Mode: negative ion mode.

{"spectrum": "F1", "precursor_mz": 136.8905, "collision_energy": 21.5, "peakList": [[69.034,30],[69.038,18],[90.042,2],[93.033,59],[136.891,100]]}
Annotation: Reads as inorganic or metal-containing ion. This scan alone may not settle the call. The spectrum may be mixed. RT 2.0 min.

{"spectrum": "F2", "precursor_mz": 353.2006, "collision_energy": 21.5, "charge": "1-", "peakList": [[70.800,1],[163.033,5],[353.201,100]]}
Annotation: Ion formula probably C16H33O6S-. Another ion of the same compound would help confirm this. RT 2.0 min.

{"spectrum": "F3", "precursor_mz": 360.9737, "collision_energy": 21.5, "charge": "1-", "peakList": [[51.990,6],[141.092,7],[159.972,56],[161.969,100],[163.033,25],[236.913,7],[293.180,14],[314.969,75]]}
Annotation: Ion formula C14H10Cl3N2O3-; adduct and structure open. What was isolated is the M+2 isotope of that ion. RT 2.0 min.

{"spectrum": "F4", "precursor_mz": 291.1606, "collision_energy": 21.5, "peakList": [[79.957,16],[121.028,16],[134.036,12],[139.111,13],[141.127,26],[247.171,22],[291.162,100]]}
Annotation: Ion formula probably C17H23O4-. This scan alone may not settle the call. The spectrum may be mixed. RT 2.0 min.

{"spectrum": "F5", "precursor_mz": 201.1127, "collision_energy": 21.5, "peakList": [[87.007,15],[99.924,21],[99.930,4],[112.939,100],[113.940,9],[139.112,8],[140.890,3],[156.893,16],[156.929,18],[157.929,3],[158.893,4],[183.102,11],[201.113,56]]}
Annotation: Likely formula C10H18O4 ([M-H]-, ion C10H17O4-). The spectrum may be mixed. RT 2.0 min.

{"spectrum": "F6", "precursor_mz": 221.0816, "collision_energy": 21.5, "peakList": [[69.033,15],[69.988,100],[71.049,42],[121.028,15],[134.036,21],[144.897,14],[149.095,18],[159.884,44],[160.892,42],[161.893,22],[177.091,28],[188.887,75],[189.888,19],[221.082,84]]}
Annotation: Ion formula probably C12H13O4-. RT 2.0 min.

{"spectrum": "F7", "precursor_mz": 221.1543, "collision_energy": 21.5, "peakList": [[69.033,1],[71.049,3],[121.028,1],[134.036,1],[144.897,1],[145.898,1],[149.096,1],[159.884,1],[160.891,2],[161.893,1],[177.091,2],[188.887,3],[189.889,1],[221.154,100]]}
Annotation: Reads as inorganic or metal-containing ion. This scan alone may not settle the call. The spectrum may be mixed. RT 2.0 min.

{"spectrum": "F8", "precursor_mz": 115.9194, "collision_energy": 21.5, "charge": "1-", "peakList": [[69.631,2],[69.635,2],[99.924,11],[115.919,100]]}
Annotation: Reads as inorganic or metal-containing ion. This scan alone may not settle the call. RT 2.0 min.

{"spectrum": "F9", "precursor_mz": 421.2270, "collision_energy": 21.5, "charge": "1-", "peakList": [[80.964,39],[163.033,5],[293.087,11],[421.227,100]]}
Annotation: Ion formula C20H37O7S-; adduct and structure open. This scan alone may not settle the call. RT 2.0 min.

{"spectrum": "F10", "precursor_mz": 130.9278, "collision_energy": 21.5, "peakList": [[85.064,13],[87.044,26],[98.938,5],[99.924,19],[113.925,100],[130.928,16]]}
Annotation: Reads as inorganic or metal-containing ion. The spectrum may be mixed. RT 2.0 min.

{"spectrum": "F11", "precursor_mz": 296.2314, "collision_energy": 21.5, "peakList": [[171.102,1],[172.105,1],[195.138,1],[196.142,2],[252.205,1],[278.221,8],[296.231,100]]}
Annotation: Ion formula C18H31O3-; adduct and structure open. What was isolated is the M+1 isotope of that ion. RT 2.1 min.

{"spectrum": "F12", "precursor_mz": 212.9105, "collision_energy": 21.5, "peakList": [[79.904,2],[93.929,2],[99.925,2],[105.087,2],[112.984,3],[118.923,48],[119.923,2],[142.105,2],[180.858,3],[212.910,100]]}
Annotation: Reads as inorganic or metal-containing ion. RT 2.1 min.

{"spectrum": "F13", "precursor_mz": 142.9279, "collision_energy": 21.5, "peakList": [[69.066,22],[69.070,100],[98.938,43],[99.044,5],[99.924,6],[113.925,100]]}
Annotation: Reads as inorganic or metal-containing ion. RT 2.1 min.

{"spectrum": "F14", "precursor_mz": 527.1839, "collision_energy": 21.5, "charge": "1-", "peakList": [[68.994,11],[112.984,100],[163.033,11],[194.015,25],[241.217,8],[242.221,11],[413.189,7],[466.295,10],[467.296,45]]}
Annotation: Ion formula probably C25H30F3N2O5S-. Another ion of the same compound would help confirm this. RT 2.1 min.

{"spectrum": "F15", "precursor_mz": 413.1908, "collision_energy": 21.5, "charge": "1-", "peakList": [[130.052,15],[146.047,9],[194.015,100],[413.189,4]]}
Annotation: Likely formula C23H30N2O3S ([M-H]-, ion C23H29N2O3S-). RT 2.1 min.
Peak assignments: m/z 194.015 C8H6N2O2S-•; m/z 413.189 precursor
Possible structures for C23H30N2O3S [M-H]- (probability): 0.15 Cc1ccc2nc(S(=O)(=O)Cc3cc(C(C)(C)C)c(O)c(C(C)(C)C)c3)[nH]c2c1 (in silico); 0.85 none of these

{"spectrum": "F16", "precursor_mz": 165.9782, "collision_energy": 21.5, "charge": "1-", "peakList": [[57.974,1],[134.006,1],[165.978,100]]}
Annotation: Reads as inorganic or metal-containing ion. This scan alone may not settle the call. RT 2.1 min.

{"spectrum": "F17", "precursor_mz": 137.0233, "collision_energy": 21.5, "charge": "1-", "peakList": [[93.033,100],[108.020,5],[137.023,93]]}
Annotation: Reads as inorganic or metal-containing ion. This scan alone may not settle the call. RT 2.1 min.

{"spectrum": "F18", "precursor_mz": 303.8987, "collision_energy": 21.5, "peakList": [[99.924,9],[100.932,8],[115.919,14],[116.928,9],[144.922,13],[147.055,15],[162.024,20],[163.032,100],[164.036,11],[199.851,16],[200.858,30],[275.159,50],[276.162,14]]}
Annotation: Reads as inorganic or metal-containing ion. This scan alone may not settle the call. The spectrum may be mixed. RT 2.1 min.

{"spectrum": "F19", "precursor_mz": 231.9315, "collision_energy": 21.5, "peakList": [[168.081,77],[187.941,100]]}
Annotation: Reads as inorganic or metal-containing ion. This scan alone may not settle the call. The spectrum may be mixed. RT 2.1 min.

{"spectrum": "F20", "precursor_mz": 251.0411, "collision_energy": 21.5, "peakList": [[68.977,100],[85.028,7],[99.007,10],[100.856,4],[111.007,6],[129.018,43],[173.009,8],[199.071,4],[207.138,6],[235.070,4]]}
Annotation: Ion formula C8H11O9-; adduct and structure open. This scan alone may not settle the call. RT 2.2 min.

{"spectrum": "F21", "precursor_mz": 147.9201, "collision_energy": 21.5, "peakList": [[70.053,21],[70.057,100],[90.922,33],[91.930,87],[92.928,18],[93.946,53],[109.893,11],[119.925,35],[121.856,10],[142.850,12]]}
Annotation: Reads as inorganic or metal-containing ion. RT 2.2 min.

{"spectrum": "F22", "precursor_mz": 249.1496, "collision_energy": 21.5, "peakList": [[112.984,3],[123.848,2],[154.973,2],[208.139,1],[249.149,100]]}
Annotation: Ion formula probably C15H21O3-. RT 2.2 min.

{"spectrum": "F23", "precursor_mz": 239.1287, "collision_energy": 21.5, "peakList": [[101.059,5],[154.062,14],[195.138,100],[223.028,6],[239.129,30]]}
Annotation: Mass differences fit CO2 to 195.138. No confident formula. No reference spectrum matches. RT 2.2 min.

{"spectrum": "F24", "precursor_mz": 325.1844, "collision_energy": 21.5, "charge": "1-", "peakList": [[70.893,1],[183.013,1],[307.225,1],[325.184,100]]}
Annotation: Ion formula C18H29O3S-; adduct and structure open. This scan alone may not settle the call. RT 2.2 min.

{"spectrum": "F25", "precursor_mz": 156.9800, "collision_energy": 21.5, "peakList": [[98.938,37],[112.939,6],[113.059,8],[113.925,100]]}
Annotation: Reads as inorganic or metal-containing ion. RT 2.2 min.

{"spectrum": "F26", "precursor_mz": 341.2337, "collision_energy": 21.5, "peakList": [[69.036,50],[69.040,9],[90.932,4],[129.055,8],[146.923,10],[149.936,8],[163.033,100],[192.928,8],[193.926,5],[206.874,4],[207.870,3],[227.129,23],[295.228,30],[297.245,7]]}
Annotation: Ion formula C19H33O5-; adduct and structure open. The spectrum may be mixed. RT 2.2 min.

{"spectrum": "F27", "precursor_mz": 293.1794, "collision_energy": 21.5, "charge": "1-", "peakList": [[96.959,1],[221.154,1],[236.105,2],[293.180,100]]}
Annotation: [M-H]- of C14H30O4S; probably Myristyl sulfate, CCCCCCCCCCCCCCOS(=O)(=O)O or a near isomer. RT 2.2 min.
Peak assignments: m/z 96.959 HO4S-; m/z 221.154 C14H21O2- (H8O2S lost); m/z 293.180 precursor
Possible structures for C14H30O4S [M-H]- (probability): 0.79 Myristyl sulfate, CCCCCCCCCCCCCCOS(=O)(=O)O; 0.21 none of these

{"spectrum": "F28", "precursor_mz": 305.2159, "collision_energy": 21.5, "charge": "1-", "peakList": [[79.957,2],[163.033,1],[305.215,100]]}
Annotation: [M-H]- of C16H34O3S; a weak lead is 1-Hexadecanesulfonic acid, CCCCCCCCCCCCCCCCS(=O)(=O)O or something close to it. This scan alone may not settle the call. RT 2.2 min.
Possible structures for C16H34O3S [M-H]- (probability): 0.54 1-Hexadecanesulfonic acid, CCCCCCCCCCCCCCCCS(=O)(=O)O; 0.03 hexadecane-5-sulfonic acid, CCCCCCCCCCCC(CCCC)S(=O)(=O)O; 0.43 none of these

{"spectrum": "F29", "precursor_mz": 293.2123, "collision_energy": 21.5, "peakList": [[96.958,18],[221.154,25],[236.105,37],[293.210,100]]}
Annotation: Ion formula C18H29O3-; adduct and structure open. This scan alone may not settle the call. The spectrum may be mixed. RT 2.2 min.

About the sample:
Sample origin: Solanum lycopersicum
Mass spectrometer: Thermo Q Exactive Plus Orbitrap
Run details: extract: isopropanol/chloroform/methanol lipid extraction; method: C30 reversed phase, negative mode; material: roots; strain: Moneymaker; treatment: control (no waterlogging); chromatography: Reversed phase; Thermo Accucore C30 (150 x 2.1mm,2.6um)
Data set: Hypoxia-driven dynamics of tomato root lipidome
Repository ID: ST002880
